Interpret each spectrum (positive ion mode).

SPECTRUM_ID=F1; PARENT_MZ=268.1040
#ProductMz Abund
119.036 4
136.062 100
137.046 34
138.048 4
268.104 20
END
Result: [M+H]+ of C10H13N5O4, probably Adenosine, Nc1ncnc2c1ncn2C1OC(CO)C(O)C1O. Likely class: Purine nucleosides. (p = 0.84). tR 0.5 min.
Annotated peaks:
268.104 C10H14N5O4+ precursor
137.046 C5H5N4O+
136.062 C5H6N5+ protonated adenine
Structure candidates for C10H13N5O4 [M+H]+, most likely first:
Adenosine, Nc1ncnc2c1ncn2C1OC(CO)C(O)C1O: 0.84
none of these: 0.16

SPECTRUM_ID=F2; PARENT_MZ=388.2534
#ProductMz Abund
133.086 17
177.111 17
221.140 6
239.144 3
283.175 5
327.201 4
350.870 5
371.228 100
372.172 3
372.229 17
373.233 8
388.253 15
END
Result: [M+NH4]+ of C16H34O9, probably Octaethylene glycol, OCCOCCOCCOCCOCCOCCOCCOCCO. Likely class: Organooxygen compounds. (p = 0.89). tR 3.4 min.
Annotated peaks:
388.253 C16H38NO9+ precursor
371.228 C16H35O9+ (loss of NH3)
327.201 C14H31O8+ (*OCCOCCOCCOCCOCCOCCOCCO)
283.175 C12H27O7+ (*OCCOCCOCCOCCOCCOCCO)
177.111 C8H17O4+ (*CCOCCOCCOCCO)
133.086 C6H13O3+ (*CCOCCOCCO)
Structure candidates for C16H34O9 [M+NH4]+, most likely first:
Octaethylene glycol, OCCOCCOCCOCCOCCOCCOCCOCCO: 0.89
none of these: 0.11

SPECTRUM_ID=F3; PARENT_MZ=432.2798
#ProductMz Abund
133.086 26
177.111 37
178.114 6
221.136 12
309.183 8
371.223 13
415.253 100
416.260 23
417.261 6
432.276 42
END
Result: [M+NH4]+ of C18H38O10, probably Nonaethylene glycol, OCCOCCOCCOCCOCCOCCOCCOCCOCCO. (p = 0.85). tR 3.5 min.
Annotated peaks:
432.276 C18H42NO10+ precursor
415.253 C18H39O10+ (loss of NH3)
221.136 C10H21O5+ (*CCOCCOCCOCCOCCO)
177.111 C8H17O4+ (*CCOCCOCCOCCO)
133.086 C6H13O3+ (*CCOCCOCCO)
Structure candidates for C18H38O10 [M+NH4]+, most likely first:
Nonaethylene glycol, OCCOCCOCCOCCOCCOCCOCCOCCOCCO: 0.85
none of these: 0.15

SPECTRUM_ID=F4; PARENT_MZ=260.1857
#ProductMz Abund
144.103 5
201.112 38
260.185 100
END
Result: Composition C13H26NO4+; not identified further. (p = 1.00). tR 3.8 min.
Annotated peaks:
260.185 C13H26NO4+ precursor
201.112 C10H17O4+ (loss of C3H9N)
144.103 C7H14NO2+

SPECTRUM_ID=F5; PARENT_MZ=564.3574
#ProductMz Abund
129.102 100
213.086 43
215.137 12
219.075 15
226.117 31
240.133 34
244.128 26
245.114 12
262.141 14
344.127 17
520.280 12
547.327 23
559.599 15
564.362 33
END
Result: Neutral losses: NH3 to 547.327. Candidate ion formulas, none certain: C30H50N3O7+ (83% of fragment height); C28H51N3NaO7+ (83% of fragment height). tR 3.9 min.

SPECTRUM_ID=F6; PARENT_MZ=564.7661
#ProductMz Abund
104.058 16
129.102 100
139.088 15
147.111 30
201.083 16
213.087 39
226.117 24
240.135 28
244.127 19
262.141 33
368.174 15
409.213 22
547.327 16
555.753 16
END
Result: Small ions: 147.111 C6H15N2O2+, 139.088 C7H11N2O+. tR 3.9 min.

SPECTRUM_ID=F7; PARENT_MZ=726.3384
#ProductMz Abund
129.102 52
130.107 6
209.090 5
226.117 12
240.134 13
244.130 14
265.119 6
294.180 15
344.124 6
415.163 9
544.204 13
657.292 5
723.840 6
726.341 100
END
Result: Unknown. tR 4.1 min.

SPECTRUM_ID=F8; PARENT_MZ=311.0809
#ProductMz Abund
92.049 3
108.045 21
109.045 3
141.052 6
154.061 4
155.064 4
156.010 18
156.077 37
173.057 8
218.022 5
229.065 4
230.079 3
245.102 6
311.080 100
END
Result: [M+H]+ of C12H14N4O4S, probably Sulfadimethoxine, COc1cc(NS(=O)(=O)c2ccc(N)cc2)nc(OC)n1. (p = 0.78). tR 4.7 min.
Annotated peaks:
311.080 C12H15N4O4S+ precursor
245.102 C12H13N4O2+ (loss of H2O2S)
229.065 C9H13N2O3S+ (loss of C3H2N2O)
173.057 C6H9N2O4+
156.077 C6H10N3O2+ (*Nc1cc(OC)nc(OC)n1)
155.064 C7H11N2S+
154.061 C6H8N3O2+ (*Nc1cc(OC)nc(OC)n1)
108.045 C6H6NO+
92.049 C6H6N+ (*c1ccc(N)cc1)
Structure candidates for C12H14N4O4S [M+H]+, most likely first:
Sulfadimethoxine, COc1cc(NS(=O)(=O)c2ccc(N)cc2)nc(OC)n1: 0.78
sulphamoprine, COc1cc(OC)nc(NS(=O)(=O)c2ccc(N)cc2)n1: 0.09
Sulfadoxine, COc1ncnc(NS(=O)(=O)c2ccc(N)cc2)c1OC: 0.05
none of these: 0.08

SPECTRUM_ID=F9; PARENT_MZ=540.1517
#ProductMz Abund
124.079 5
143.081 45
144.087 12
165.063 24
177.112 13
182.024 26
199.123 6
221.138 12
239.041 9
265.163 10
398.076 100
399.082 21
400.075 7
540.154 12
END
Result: [M+Na]+ of C23H27N5O7S; probably piperacillin, CCN1CCN(C(=O)NC(C(=O)NC2C(=O)N3C2SC(C)(C)C3C(=O)O)c2ccccc2)C(=O)C1=O or a near isomer. (p = 0.85). tR 5.0 min.
Structure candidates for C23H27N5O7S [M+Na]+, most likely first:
piperacillin, CCN1CCN(C(=O)NC(C(=O)NC2C(=O)N3C2SC(C)(C)C3C(=O)O)c2ccccc2)C(=O)C1=O: 0.85
none of these: 0.15

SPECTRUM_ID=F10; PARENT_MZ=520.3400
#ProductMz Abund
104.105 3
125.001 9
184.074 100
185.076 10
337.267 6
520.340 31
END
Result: Ion C26H51NO7P+, likely [M+H]+ of C26H50NO7P; structure open. Likely class: Glycerophospholipids. (p = 0.97). tR 7.4 min.

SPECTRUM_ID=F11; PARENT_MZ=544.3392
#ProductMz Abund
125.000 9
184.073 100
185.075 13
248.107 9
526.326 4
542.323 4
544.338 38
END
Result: Tentatively the lipid LPC 20:4 (C28H50NO7P, [M+H]+). (p = 0.52). tR 7.4 min.

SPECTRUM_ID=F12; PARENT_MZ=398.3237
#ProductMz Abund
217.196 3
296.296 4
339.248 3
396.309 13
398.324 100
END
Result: Ion formula probably C23H44NO4+. A better scan would help confirm this. tR 7.7 min.

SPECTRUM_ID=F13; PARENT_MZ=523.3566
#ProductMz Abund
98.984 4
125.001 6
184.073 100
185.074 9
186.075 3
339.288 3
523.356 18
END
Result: Ion formula probably C26H53NO7P+. What was isolated is the M+1 isotope of that ion. (p = 0.89). tR 7.8 min.

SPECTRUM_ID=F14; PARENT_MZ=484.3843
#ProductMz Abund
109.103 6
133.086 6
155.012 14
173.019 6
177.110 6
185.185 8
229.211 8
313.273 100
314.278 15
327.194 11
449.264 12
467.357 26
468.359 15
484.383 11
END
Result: Ion formula probably C24H54NO8+. A better scan would help confirm this. Much of the strong signal is not assigned to this ion. tR 7.9 min.

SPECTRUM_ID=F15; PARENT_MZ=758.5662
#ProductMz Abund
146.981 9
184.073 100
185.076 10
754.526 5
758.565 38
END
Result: Ion C42H81NO8P+, likely [M+H]+ of C42H80NO8P; structure open. (p = 0.80). tR 7.9 min.

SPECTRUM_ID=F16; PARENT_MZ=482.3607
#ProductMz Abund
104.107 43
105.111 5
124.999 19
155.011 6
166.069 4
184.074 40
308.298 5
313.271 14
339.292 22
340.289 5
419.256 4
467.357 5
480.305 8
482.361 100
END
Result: Probably LPC O-16:0, C24H52NO6P, as [M+H]+. (p = 0.72). tR 7.9 min.
Annotated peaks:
482.361 C24H53NO6P+ precursor
339.292 C21H39O3+
313.271 C19H37O3+
155.011 C3H8O5P+
104.107 C5H14NO+

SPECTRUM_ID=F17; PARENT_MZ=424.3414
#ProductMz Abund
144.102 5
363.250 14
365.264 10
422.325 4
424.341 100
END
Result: Ion formula probably C25H46NO4+. tR 8.3 min.

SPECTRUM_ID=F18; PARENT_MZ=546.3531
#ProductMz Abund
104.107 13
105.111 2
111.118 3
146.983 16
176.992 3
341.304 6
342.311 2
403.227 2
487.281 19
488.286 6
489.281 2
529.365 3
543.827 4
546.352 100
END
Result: Tentatively the lipid LPC 18:0 (C26H54NO7P, [M+Na]+). (p = 0.53). tR 8.5 min.
Annotated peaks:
546.352 C26H54NNaO7P+ precursor
487.281 C23H45NaO7P+ (loss of C3H9N)
403.227 C18H37NaO6P+
341.304 C21H41O3+
176.992 C3H7NaO5P+
111.118 C8H15+
104.107 C5H14NO+

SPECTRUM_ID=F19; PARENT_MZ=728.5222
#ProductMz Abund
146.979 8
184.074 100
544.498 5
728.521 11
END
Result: Ion C40H75NO8P+, likely [M+H]+ of C40H74NO8P; structure open. (p = 0.82). tR 8.6 min.

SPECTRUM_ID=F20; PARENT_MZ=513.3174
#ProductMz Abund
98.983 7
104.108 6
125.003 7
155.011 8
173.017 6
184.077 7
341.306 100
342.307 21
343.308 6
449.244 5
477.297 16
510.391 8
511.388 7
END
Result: Probably LPG 18:0, C24H49O9P, as [M+H]+. (p = 0.73). tR 8.7 min.
Annotated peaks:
477.297 C24H46O7P+ (loss of 2 H2O)
341.306 C21H41O3+
155.011 C3H8O5P+
98.983 H4O4P+

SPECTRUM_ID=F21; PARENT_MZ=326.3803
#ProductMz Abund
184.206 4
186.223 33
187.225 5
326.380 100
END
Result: Composition C22H48N+; not identified further. A better scan would help confirm this. (p = 0.97). tR 9.0 min.
Annotated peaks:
326.380 C22H48N+ precursor
186.223 C12H28N+
184.206 C12H26N+

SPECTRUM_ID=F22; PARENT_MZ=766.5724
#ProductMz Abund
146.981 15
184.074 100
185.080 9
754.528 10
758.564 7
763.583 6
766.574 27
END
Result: Ion formula probably C44H81NO7P+. Likely class: Glycerophospholipids. (p = 0.87). tR 9.5 min.

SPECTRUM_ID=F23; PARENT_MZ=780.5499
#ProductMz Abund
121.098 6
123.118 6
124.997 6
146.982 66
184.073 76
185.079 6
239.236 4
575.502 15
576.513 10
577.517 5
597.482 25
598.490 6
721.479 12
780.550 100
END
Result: Ion formula probably C42H80NNaO8P+. (p = 0.62). tR 9.6 min.
Annotated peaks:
780.550 C42H80NNaO8P+ precursor
721.479 C39H71NaO8P+ (loss of C3H9N)
239.236 C16H31O+
146.982 C2H5NaO4P+
123.118 C9H15+

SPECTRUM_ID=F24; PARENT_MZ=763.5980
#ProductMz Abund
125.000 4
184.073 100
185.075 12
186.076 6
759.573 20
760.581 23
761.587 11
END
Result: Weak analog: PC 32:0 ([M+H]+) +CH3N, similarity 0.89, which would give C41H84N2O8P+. tR 9.7 min.

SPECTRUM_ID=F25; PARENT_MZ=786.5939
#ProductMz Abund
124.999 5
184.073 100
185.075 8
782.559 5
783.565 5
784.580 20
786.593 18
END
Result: Ion formula probably C44H85NO8P+. A better scan would help confirm this. (p = 0.71). tR 9.8 min.

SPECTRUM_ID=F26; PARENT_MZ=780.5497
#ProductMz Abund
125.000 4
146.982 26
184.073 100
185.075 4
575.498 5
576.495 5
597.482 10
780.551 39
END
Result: Ion formula probably C42H80NNaO8P+. Likely class: Glycerophospholipids. (p = 0.62). tR 10.1 min.
Annotated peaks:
780.551 C42H80NNaO8P+ precursor
146.982 C2H5NaO4P+

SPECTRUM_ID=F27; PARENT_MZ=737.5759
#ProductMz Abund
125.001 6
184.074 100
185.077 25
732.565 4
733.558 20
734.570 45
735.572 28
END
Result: Ion formula probably C39H82N2O8P+. This ion alone may not settle the call. tR 10.5 min.

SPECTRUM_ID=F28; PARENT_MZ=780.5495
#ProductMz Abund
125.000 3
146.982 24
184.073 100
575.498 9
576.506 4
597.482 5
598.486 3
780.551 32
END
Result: Ion formula probably C42H80NNaO8P+. (p = 0.62). tR 10.6 min.
Annotated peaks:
780.551 C42H80NNaO8P+ precursor
146.982 C2H5NaO4P+

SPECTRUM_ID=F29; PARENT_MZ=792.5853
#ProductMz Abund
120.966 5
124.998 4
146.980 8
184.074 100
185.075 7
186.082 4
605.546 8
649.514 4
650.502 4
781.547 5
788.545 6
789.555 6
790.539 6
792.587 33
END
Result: Probably PC O-38:6, C46H82NO7P, as [M+H]+. (p = 0.82). tR 10.7 min.

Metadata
Source: Homo sapiens
Acquired on: maXis
Preparation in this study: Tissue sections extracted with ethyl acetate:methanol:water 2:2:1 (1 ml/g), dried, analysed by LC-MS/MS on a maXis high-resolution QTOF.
Sample metadata: clinical group: cystic fibrosis; material: lung tissue; extract: ethyl acetate:methanol:water 2:2:1
Title: Cystic Fibrosis Human lung tissue
